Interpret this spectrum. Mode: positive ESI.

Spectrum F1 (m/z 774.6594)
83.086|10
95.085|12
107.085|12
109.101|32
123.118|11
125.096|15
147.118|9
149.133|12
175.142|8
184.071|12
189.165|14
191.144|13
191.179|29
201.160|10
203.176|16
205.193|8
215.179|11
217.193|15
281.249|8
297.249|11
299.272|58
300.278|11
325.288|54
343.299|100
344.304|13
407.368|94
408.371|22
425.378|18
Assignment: Tentative composition C48H88NO6+. Estimated probability 0.62. Eluted at 17.4 min.

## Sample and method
Source given for the study: eudicotyledons
Mass spectrometer: Maxis II q-TOF
Preparation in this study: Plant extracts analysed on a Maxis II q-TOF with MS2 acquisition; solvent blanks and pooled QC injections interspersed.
Study: Various plant parts
